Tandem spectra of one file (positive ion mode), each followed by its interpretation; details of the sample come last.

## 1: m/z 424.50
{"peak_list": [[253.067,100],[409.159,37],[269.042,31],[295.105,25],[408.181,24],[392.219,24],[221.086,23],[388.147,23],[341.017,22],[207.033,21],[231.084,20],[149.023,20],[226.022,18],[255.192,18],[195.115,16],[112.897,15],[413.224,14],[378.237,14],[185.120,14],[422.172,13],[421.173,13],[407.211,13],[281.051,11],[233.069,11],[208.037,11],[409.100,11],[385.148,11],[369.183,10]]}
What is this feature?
Reads as siloxane background ion. A better scan would help confirm this. It comes off at 5.8 min.

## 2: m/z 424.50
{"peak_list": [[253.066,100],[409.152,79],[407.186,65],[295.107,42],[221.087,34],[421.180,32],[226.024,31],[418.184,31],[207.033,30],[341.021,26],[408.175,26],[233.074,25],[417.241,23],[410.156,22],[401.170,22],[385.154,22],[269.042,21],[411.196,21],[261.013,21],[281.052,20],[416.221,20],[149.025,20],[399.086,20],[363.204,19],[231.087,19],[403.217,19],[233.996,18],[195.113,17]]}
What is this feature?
Reads as siloxane background ion. A better scan would help confirm this. It comes off at 5.9 min.

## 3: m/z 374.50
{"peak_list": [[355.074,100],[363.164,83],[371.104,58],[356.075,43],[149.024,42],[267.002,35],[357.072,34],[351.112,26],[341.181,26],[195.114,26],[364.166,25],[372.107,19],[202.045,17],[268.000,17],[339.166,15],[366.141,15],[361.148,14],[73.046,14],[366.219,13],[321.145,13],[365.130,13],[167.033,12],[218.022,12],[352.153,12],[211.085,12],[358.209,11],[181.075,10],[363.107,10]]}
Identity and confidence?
Reads as siloxane background ion. A better scan would help confirm this. It comes off at 5.9 min.

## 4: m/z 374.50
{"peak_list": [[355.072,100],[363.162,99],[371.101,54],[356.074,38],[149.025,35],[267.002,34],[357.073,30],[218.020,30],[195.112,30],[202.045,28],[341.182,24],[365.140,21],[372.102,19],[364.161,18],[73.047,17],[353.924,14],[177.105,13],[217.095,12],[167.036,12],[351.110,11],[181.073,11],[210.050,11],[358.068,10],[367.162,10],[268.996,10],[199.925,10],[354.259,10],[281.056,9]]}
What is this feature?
Reads as siloxane background ion. A better scan would help confirm this. It comes off at 5.9 min.

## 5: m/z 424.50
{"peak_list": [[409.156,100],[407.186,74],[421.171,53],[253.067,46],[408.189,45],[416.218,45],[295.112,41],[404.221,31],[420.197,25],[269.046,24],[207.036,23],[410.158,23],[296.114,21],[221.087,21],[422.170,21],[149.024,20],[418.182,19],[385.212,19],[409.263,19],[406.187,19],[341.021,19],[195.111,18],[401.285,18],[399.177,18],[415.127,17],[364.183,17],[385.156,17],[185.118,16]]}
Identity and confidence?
Reads as siloxane background ion. A better scan would help confirm this. It comes off at 5.9 min.

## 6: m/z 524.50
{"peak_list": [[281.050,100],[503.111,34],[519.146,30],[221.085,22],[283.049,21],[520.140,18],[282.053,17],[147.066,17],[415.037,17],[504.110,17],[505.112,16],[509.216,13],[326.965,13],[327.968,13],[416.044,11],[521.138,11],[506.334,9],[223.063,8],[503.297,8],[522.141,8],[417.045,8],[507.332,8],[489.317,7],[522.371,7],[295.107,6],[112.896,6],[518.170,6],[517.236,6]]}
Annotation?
Reads as siloxane background ion. It comes off at 5.9 min.

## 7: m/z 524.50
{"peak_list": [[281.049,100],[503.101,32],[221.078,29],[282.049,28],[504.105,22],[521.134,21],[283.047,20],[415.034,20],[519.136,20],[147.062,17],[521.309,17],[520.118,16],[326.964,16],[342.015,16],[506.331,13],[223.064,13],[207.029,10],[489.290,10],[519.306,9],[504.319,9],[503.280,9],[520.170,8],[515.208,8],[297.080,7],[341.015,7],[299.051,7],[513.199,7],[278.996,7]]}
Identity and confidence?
Reads as siloxane background ion. It comes off at 5.9 min.

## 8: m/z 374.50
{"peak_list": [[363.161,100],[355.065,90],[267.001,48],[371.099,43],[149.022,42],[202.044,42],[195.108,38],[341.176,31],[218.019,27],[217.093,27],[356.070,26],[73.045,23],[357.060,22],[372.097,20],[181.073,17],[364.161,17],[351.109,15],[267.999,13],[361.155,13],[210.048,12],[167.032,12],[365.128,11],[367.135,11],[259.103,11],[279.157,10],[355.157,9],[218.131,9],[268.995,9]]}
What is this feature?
Reads as siloxane background ion. A better scan would help confirm this. It comes off at 5.8 min.

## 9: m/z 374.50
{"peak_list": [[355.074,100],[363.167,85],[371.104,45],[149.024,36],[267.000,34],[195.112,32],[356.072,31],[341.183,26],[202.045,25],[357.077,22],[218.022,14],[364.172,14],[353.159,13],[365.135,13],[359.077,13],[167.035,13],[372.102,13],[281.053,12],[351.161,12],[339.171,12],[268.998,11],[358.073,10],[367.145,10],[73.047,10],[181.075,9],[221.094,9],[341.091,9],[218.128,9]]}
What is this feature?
Reads as siloxane background ion. A better scan would help confirm this. It comes off at 5.9 min.

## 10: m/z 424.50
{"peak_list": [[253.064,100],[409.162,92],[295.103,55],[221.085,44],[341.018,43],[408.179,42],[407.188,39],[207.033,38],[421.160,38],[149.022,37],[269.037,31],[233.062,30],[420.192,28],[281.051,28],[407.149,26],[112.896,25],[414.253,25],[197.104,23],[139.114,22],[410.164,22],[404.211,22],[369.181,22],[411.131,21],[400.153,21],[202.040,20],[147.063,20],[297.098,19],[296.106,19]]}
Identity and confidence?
Reads as siloxane background ion. A better scan would help confirm this. It comes off at 5.9 min.

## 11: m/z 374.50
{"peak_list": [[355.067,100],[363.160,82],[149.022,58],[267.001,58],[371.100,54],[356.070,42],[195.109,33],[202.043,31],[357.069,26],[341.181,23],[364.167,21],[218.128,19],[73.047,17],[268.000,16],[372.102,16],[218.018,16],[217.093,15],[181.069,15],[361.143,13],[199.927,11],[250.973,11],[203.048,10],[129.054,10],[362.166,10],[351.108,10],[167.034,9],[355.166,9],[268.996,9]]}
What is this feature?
Reads as siloxane background ion. A better scan would help confirm this. It comes off at 5.9 min.

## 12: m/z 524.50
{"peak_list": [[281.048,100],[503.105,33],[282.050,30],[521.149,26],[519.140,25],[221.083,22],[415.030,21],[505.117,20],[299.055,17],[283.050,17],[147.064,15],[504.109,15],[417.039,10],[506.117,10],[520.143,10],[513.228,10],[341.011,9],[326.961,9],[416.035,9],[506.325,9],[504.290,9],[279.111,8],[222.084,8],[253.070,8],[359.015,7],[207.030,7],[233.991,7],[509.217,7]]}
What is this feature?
Reads as siloxane background ion. It comes off at 5.9 min.

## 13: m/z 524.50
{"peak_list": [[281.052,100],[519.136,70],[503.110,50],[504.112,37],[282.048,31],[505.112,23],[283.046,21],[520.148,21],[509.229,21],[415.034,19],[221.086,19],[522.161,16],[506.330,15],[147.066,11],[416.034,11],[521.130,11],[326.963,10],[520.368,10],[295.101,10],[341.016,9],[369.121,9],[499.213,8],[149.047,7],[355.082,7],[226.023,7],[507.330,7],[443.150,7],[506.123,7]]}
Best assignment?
Reads as siloxane background ion. It comes off at 5.8 min.

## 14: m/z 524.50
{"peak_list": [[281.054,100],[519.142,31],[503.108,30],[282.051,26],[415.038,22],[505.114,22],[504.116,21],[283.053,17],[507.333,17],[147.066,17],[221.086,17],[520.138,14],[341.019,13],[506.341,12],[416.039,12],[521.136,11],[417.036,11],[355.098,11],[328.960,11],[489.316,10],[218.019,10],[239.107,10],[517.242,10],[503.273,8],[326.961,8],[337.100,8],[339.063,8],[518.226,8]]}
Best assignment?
Reads as siloxane background ion. A better scan would help confirm this. It comes off at 5.9 min.

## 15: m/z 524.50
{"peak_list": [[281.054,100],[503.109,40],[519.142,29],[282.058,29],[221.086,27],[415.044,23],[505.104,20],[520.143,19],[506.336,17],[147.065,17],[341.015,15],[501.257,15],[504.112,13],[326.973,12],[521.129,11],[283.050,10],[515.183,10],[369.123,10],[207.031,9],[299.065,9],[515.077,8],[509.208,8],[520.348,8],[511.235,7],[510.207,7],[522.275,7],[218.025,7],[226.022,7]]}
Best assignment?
Reads as siloxane background ion. It comes off at 5.9 min.

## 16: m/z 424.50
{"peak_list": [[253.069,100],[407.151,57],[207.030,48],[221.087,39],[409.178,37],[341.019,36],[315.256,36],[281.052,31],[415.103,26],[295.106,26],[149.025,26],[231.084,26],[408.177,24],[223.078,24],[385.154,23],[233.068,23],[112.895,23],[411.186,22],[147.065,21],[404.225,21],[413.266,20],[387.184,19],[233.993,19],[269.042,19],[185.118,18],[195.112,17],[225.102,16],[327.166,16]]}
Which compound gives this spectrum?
Reads as siloxane background ion. A better scan would help confirm this. It comes off at 5.9 min.

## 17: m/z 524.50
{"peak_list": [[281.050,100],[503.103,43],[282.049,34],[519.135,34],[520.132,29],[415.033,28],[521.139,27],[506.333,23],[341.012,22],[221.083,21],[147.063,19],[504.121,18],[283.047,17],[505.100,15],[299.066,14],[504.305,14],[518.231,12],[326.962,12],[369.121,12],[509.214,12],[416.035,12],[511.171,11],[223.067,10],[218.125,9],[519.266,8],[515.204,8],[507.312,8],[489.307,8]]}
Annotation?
Reads as siloxane background ion. It comes off at 5.9 min.

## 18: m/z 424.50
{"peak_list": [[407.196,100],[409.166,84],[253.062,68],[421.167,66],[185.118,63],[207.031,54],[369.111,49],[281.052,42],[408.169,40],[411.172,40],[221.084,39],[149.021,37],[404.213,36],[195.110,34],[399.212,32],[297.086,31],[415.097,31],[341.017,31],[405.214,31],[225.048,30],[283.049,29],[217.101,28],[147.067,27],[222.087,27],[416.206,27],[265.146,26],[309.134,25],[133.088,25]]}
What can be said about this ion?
Reads as siloxane background ion. A better scan would help confirm this. It comes off at 5.9 min.

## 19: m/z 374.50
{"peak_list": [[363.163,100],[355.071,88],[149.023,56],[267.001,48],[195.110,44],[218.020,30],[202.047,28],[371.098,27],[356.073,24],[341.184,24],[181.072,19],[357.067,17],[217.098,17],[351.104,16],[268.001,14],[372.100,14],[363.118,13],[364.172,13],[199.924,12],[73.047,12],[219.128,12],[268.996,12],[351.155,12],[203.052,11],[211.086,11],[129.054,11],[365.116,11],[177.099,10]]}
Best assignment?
Reads as siloxane background ion. A better scan would help confirm this. It comes off at 5.9 min.

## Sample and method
Species: Homo sapiens
Mass spectrometer: TripleTOF 5600+
Study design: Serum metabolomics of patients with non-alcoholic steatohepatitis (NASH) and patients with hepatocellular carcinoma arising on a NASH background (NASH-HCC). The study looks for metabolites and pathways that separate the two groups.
Material: serum
Clinical group: NASH with hepatocellular carcinoma
Method: SWATH positive mode
Study: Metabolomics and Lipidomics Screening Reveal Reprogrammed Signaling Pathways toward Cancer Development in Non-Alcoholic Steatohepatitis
Tags: NASH, HCC, Cancer, Metabolomics
